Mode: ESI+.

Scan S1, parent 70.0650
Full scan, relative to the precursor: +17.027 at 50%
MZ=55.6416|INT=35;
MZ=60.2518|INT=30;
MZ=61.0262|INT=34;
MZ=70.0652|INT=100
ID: Ion formula C4H8N+; adduct and structure open. May be an in-source fragment. It comes off at 880 s. CE 50.

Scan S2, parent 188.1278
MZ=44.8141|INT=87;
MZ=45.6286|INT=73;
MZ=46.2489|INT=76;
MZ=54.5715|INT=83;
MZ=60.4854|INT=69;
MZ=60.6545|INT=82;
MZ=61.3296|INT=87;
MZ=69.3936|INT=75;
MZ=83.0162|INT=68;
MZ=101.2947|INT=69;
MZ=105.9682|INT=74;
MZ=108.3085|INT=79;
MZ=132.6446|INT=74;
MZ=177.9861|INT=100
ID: Best ion formula, uncertain: C9H18NO3+. This scan alone may not settle the call. Some main peaks are unassigned, so the spectrum may be mixed. The spectrum may be mixed. It comes off at 880 s. CE 50.

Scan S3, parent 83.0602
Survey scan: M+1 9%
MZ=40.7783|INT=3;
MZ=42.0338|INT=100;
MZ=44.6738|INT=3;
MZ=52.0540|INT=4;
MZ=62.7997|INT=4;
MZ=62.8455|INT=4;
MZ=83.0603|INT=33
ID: Ion formula C4H7N2+; adduct and structure open. This scan alone may not settle the call. (p = 0.97). It comes off at 881 s. CE 50.
Assigned peaks: m/z 42.0338 C2H4N+ (loss of C2H3N); m/z 83.0603 precursor

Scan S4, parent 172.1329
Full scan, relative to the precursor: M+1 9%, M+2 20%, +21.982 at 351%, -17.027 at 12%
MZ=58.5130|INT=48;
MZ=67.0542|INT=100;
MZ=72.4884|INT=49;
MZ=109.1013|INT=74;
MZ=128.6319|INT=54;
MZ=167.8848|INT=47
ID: Ion formula C9H18NO2+; adduct and structure open. Some main peaks are unassigned, so the spectrum may be mixed. It comes off at 881 s. CE 50.

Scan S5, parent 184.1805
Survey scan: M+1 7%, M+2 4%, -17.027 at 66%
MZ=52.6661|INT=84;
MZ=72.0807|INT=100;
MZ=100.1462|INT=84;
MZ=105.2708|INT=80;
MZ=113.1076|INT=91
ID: Ion formula C10H22N3+; adduct and structure open. Some main peaks are unassigned, so the spectrum may be mixed. It comes off at 881 s. CE 50.

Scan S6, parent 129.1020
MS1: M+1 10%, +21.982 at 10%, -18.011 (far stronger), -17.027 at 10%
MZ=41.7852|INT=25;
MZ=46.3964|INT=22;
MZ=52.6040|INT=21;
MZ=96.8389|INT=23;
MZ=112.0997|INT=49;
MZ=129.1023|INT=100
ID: Ion formula C6H13N2O+; adduct and structure open. This scan alone may not settle the call. It comes off at 881 s. CE 50.

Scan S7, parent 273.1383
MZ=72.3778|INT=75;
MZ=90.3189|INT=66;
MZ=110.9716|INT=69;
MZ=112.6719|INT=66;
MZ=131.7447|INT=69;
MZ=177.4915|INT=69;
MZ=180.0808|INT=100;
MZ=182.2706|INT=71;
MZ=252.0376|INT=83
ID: Ion formula C19H17N2+; adduct and structure open. This scan alone may not settle the call. Some main peaks are unassigned, so the spectrum may be mixed. The spectrum may be mixed. It comes off at 881 s. CE 50.

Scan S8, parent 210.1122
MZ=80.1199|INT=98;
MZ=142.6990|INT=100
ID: Best ion formula, uncertain: C11H16NO3+. This scan alone may not settle the call. Some main peaks are unassigned, so the spectrum may be mixed. The spectrum may be mixed. It comes off at 881 s. CE 50.

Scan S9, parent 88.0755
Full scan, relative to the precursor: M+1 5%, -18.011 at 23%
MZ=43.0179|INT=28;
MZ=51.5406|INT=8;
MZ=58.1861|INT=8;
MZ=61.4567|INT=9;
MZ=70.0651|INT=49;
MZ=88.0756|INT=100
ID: Likely formula C4H9NO ([M+H]+, ion C4H10NO+). (p = 0.88). It comes off at 882 s. CE 50.
Structure candidates for C4H9NO [M+H]+, most likely first: Dimethylacetamide, CC(=O)N(C)C: 0.12; 3-aminobutan-2-one, CC(=O)C(C)N: 0.07; pyrrolidin-3-ol, OC1CCNC1: 0.04; 2-(1-Aziridinyl)ethanol, OCCN1CC1: 0.03; other: 0.74
Assigned peaks: m/z 43.0179 C2H3O+ (loss of C2H7N); m/z 70.0651 C4H8N+ (loss of H2O); m/z 88.0756 precursor

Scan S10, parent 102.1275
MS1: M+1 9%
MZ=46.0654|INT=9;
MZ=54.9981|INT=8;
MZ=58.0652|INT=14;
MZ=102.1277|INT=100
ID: Likely formula C6H15N ([M+H]+, ion C6H16N+). Class: Organonitrogen compounds. (p = 0.73). It comes off at 882 s. CE 50.
Structure candidates for C6H15N [M+H]+, most likely first: Triethylamine, CCN(CC)CC: 0.25; 1,3-Dimethylbutylamine, CC(C)CC(C)N: 0.17; hexylamine, CCCCCCN: 0.09; other: 0.49
Assigned peaks: m/z 46.0654 C2H8N+ (loss of C4H8); m/z 58.0652 C3H8N+ (loss of C3H8); m/z 102.1277 precursor

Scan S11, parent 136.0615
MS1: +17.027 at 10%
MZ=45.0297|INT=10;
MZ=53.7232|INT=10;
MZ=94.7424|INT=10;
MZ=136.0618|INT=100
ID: Ion formula C5H6N5+; adduct and structure open. This scan alone may not settle the call. It comes off at 882 s. CE 50.

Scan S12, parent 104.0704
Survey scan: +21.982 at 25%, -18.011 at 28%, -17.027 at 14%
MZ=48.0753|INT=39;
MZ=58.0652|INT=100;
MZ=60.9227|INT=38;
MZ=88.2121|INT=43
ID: Likely formula C4H9NO2 ([M+H]+, ion C4H10NO2+). Some main peaks are unassigned, so the spectrum may be mixed. It comes off at 882 s. CE 50.

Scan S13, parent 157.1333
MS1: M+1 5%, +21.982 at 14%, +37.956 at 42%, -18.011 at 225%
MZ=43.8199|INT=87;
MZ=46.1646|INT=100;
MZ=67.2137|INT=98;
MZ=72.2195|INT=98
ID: Ion formula C8H17N2O+; adduct and structure open. This scan alone may not settle the call. Some main peaks are unassigned, so the spectrum may be mixed. It comes off at 882 s. CE 50.

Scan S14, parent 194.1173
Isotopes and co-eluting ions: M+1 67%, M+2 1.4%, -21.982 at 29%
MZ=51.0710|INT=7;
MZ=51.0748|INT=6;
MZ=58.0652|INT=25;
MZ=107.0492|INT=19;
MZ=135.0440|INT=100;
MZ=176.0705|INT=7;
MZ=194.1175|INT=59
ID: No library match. No confident formula. Losses from the precursor: C3H9N to 135.0440. It comes off at 882 s. CE 50.

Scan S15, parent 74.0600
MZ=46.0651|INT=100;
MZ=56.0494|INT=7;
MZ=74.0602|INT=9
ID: [M+H]+ of C3H7NO; best candidate, uncertain: Dimethylformamide, CN(C)C=O. (p = 0.53) The spectrum may be mixed. It comes off at 883 s. CE 50.
Structure candidates for C3H7NO [M+H]+, most likely first: Dimethylformamide, CN(C)C=O: 0.53; N-Methylacetamide, CNC(C)=O: 0.13; Aminoacetone, CC(=O)CN: 0.04; Propanamide, CCC(N)=O: 0.03; other: 0.27
Assigned peaks: m/z 46.0651 C2H8N+ (loss of CO); m/z 56.0494 C3H6N+ (loss of H2O); m/z 74.0602 precursor

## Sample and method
MS platform: Thermo Orbitrap Exploris 240
Run type: blank
Dataset: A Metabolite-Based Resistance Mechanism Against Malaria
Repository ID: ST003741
